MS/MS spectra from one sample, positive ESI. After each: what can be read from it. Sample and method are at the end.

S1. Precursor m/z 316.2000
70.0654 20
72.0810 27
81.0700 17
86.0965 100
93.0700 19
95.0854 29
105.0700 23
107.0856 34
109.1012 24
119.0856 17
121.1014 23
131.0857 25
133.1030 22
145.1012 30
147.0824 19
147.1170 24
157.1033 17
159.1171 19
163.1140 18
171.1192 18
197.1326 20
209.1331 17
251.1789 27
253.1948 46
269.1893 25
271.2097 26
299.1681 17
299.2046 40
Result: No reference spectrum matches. No confident formula. Fragments with one fitting formula: 145.1012 C11H13+, 107.0856 C8H11+, 86.0965 C5H12N+. Often a marker: 86.0965 (leucine or isoleucine immonium); isomers are possible. tR 2.7 min.

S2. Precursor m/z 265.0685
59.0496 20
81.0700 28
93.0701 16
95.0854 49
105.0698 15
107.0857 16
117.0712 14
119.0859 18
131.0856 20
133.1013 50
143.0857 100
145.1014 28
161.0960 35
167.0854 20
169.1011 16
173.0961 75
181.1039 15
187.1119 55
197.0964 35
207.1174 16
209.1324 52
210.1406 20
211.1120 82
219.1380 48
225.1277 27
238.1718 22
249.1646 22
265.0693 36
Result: Tentative composition C12H10N4NaO2+. This ion alone may not settle the call. Some main peaks are unassigned, so the spectrum may be mixed. tR 2.8 min.

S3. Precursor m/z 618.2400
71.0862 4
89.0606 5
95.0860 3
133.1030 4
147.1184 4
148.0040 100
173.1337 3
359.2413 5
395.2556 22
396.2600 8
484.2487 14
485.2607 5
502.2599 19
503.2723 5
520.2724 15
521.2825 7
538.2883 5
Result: [M+Na]+ of C26H45NO10S2; a weak lead is 3-Sulfocholyltaurine, CC(CCC(=O)NCCS(=O)(=O)O)C1CCC2C3C(O)CC4CC(OS(=O)(=O)O)CCC4(C)C3CC(O)C12C or something close to it. Class: Steroids and steroid derivatives. (p = 0.51). tR 5.3 min.
Structure candidates for C26H45NO10S2 [M+Na]+, most likely first: 3-Sulfocholyltaurine, CC(CCC(=O)NCCS(=O)(=O)O)C1CCC2C3C(O)CC4CC(OS(=O)(=O)O)CCC4(C)C3CC(O)C12C: 13% | CC(CCC(=O)NCCS(=O)(=O)O)C1CCC2C3C(OS(=O)(=O)O)CC4CC(O)CCC4(C)C3CC(O)C12C: 9% | CC(CCC(=O)NCCS(=O)(=O)O)C1CCC2C3C(OS(=O)(=O)O)C(O)C4CC(O)CCC4(C)C3CCC12C: 7% | none of these: 71%

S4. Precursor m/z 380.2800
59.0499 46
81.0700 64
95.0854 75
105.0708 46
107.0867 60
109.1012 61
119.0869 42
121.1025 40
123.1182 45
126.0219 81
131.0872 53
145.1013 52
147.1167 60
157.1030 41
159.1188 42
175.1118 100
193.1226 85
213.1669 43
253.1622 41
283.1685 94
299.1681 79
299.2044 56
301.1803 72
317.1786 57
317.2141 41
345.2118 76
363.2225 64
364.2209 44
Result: The ion is C22H38NO4+. Some main peaks are unassigned, so the spectrum may be mixed. tR 3.3 min.

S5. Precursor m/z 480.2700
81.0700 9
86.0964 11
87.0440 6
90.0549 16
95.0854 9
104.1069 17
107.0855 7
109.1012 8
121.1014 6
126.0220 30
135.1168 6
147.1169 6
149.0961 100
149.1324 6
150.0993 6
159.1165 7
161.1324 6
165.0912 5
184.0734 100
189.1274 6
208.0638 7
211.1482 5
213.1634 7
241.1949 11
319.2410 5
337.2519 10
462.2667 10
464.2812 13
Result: Tentatively the lipid PE 17:1 (C22H42NO8P, [M+H]+). (p = 0.51). tR 5.0 min.

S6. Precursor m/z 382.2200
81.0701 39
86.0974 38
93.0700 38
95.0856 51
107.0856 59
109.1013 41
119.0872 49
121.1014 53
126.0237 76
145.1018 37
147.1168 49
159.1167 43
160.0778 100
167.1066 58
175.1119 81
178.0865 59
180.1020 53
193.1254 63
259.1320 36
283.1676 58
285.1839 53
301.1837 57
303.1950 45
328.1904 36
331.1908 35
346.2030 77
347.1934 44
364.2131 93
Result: Tentative composition C20H32NO6+. (p = 0.70). tR 3.1 min.

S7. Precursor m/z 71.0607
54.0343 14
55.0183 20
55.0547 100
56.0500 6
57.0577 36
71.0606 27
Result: Likely formula C3H6N2 ([M+H]+, ion C3H7N2+). tR 7.5 min.

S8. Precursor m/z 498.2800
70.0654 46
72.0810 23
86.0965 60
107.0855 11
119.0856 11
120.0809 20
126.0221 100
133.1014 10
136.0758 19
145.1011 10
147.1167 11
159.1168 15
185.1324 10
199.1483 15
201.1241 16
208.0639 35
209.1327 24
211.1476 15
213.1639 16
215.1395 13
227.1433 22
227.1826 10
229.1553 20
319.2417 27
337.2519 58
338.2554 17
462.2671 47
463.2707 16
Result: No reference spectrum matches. Formula candidates: C24H40N3O8+ (89% of fragment height). Fragments with one fitting formula: 86.0965 C5H12N+, 72.0810 C4H10N+, 70.0654 C4H8N+. Often a marker: 86.0965 (leucine or isoleucine immonium), 70.0654 (proline immonium); isomers are possible. tR 2.8 min.

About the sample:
Organism: Mus musculus
Acquired on: Q Exactive
Preparation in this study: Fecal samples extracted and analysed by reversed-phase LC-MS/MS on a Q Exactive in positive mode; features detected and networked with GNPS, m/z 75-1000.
Material: feces
Genotype: Ldlr knockout
Health: obstructive sleep apnea model
Time: age 13 weeks
Treatment: intermittent hypoxia and hypercapnia
Method: RPLC positive mode Q Exactive
Medium: high-fat diet
Project: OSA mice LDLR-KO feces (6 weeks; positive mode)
